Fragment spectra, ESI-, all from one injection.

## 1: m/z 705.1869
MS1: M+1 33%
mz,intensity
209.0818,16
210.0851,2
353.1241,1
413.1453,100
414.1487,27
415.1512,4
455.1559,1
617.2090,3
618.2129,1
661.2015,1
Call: Best ion formula, uncertain: C29H37O20-. Another ion of the same compound would help confirm this. Eluted at 45.1 min. CE 35.
Peak formulas, by exact mass: 413.1453: C19H25O10-; 209.0818: C11H13O4-

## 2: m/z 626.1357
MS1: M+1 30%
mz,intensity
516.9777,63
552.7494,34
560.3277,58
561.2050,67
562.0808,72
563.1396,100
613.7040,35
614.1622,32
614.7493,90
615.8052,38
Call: Reads as inorganic or metal-containing ion. Eluted at 46.1 min. CE 35.

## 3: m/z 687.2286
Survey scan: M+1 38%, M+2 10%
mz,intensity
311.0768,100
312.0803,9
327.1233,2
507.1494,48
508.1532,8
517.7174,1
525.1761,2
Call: Best ion formula, uncertain: C34H39O15-. Eluted at 46.5 min. CE 35.
Ranked candidates for C34H40O15 [M-H]-: COc1cc(C(=O)OCC2OC(Oc3ccc(C(O)C(CO)Oc4ccc(C=CCO)cc4OC)cc3OC)C(O)C(O)C2O)ccc1O: 0.16; other: 0.84
Peak formulas, by exact mass: 507.1494: C24H27O12- (loss of C10H12O3); 311.0768: C14H15O8-

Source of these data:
Listed for the study as a whole: Petroselinum crispum, blank sample
Acquired on: LTQ-FT (Thermo Fisher Scientific)
This injection: organism: Petroselinum crispum; treatment: cultivation shelf grown; cultivar: Paramount; tissue: root
Project: LC-MS analysis of parsley
